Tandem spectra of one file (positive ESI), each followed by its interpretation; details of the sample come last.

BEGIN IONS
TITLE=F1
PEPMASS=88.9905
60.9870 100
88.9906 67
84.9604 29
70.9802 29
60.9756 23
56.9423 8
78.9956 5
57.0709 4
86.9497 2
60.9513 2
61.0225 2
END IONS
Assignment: Likely inorganic or metal-containing ion. RT 1355 s.

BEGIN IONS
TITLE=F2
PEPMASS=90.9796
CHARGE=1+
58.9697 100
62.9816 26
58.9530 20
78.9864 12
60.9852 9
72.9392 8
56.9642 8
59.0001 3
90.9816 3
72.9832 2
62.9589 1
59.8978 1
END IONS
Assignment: Likely inorganic or metal-containing ion. RT 1232 s.

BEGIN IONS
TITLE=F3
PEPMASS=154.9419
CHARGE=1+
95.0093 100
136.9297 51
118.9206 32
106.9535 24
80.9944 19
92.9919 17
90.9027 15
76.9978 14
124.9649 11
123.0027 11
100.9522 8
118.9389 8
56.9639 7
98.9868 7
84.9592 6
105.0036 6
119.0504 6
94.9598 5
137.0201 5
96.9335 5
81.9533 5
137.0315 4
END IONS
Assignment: Likely inorganic or metal-containing ion. RT 1322 s.

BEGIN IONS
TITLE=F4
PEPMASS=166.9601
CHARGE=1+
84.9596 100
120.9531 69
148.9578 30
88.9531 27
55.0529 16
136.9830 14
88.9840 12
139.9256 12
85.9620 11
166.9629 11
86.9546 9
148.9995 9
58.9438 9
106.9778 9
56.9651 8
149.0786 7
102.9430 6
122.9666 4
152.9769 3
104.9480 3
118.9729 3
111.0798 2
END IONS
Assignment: Likely inorganic or metal-containing ion. RT 1224 s.

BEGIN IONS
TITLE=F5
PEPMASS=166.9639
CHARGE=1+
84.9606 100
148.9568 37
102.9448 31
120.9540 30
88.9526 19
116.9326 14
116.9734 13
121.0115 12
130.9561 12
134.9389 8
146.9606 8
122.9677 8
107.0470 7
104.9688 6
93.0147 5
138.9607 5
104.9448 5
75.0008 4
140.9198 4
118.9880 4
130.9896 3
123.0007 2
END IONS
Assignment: Likely inorganic or metal-containing ion. RT 1358 s.

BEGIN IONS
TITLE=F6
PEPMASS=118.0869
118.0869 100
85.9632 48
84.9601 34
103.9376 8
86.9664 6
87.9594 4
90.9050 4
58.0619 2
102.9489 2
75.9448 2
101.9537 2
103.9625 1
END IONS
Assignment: Likely inorganic or metal-containing ion. RT 1092 s.

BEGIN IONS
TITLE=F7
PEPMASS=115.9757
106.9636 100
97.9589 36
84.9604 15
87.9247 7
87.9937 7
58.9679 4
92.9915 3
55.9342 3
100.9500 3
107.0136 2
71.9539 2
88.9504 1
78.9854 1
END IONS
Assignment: Likely inorganic or metal-containing ion. RT 1259 s.

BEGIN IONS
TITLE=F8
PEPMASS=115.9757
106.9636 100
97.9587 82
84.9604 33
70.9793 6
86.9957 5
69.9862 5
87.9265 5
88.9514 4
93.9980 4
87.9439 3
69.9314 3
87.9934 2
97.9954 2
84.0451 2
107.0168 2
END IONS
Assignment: Likely inorganic or metal-containing ion. RT 1459 s.

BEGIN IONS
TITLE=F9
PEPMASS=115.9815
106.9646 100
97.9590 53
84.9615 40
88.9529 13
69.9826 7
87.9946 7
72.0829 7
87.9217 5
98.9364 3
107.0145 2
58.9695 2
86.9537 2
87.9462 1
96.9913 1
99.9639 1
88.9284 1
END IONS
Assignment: Likely inorganic or metal-containing ion. RT 1483 s.

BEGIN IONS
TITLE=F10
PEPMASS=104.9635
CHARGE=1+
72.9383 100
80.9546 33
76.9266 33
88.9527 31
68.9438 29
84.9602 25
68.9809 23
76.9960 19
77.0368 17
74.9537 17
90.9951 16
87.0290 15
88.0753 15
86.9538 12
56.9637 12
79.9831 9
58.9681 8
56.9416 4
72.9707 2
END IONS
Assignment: Likely inorganic or metal-containing ion. A better scan would help confirm this. RT 1127 s.

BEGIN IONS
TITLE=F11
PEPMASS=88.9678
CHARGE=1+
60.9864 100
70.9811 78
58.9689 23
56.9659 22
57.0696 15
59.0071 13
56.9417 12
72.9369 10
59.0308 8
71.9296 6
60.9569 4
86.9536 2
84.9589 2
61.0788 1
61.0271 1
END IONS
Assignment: Likely inorganic or metal-containing ion. RT 1364 s.

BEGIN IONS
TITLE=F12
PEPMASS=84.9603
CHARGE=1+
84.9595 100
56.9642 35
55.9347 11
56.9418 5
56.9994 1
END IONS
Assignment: Likely inorganic or metal-containing ion. RT 1087 s.

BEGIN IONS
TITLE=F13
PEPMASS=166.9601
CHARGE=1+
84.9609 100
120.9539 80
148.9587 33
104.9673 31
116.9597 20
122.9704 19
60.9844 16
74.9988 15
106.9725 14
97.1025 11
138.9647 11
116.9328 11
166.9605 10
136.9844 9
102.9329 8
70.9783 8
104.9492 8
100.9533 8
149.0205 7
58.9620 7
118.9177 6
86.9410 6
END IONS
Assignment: Likely inorganic or metal-containing ion. A better scan would help confirm this. RT 1363 s.

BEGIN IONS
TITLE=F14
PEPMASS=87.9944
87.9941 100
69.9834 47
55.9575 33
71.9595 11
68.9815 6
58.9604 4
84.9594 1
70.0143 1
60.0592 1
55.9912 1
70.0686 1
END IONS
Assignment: Likely inorganic or metal-containing ion. RT 1291 s.

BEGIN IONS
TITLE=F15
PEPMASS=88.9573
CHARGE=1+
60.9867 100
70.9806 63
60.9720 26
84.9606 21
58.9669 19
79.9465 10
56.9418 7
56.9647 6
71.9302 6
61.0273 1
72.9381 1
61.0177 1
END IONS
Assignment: Likely inorganic or metal-containing ion. RT 1209 s.

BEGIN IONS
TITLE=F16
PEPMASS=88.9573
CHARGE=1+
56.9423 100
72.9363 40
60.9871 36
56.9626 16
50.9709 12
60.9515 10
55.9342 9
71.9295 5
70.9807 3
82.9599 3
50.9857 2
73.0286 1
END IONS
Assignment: Likely inorganic or metal-containing ion. RT 1085 s.

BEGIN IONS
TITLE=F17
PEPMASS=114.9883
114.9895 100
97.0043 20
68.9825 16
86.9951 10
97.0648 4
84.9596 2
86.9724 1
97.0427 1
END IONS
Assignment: Likely inorganic or metal-containing ion. A better scan would help confirm this. RT 1259 s.

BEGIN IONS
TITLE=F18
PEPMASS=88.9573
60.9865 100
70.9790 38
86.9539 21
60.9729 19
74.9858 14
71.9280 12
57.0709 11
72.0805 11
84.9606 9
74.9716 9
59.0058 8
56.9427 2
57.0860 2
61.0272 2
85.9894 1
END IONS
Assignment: Likely inorganic or metal-containing ion. RT 1279 s.

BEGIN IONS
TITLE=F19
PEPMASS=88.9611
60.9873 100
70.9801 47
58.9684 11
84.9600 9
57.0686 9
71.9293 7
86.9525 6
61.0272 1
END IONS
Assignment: Likely inorganic or metal-containing ion. RT 1213 s.

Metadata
Organism or sample type: Mus musculus
Instrument: 6545 Q-TOF LC/MS
Study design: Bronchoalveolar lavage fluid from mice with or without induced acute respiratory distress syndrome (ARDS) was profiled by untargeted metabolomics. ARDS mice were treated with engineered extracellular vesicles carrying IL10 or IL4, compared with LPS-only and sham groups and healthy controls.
Treatment: LPS ARDS plus IL10 engineered EVs
Extract: chloroform-methanol-water (1:3:1)
Health: ARDS model
Latitude and longitude as deposited: 40.00 N, 83.02 W
Material: bronchoalveolar lavage fluid
Title: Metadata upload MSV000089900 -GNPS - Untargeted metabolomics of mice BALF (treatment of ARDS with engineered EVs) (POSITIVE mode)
